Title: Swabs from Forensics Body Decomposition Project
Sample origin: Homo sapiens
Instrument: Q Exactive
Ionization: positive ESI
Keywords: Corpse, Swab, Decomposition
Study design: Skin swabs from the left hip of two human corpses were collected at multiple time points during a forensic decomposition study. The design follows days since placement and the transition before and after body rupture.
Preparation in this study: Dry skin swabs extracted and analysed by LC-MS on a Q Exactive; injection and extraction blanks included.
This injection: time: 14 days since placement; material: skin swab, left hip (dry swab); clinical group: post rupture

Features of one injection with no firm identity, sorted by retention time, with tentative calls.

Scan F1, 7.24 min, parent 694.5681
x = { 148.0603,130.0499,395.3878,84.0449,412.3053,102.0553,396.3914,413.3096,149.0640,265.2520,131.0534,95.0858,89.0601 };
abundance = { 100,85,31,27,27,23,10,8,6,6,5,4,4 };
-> Small ions: 130.0499 C5H8NO3+, 102.0553 C4H8NO2+, 84.0449 C4H6NO+. Often a marker: 84.0449 (glutamate or glutamine fragment); isomers are possible. No formula scored well. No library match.

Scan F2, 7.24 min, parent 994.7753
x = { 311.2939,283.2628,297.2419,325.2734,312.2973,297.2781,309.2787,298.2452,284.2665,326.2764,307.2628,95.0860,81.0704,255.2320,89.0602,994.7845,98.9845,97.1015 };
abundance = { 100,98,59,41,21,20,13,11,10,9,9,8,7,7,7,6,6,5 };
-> Small ions: 95.0860 C7H11+, 89.0602 C4H9O2+, 81.0704 C6H9+. No formula scored well. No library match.

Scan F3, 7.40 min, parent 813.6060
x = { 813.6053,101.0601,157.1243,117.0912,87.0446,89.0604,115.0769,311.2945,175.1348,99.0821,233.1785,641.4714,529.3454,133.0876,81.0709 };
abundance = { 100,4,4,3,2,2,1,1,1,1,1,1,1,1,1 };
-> Small ions: 101.0601 C5H9O2+, 89.0604 C4H9O2+, 87.0446 C4H7O2+, 81.0709 C6H9+. Often a marker: 89.0604 (polyethylene glycol unit); isomers are possible. No formula scored well. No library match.
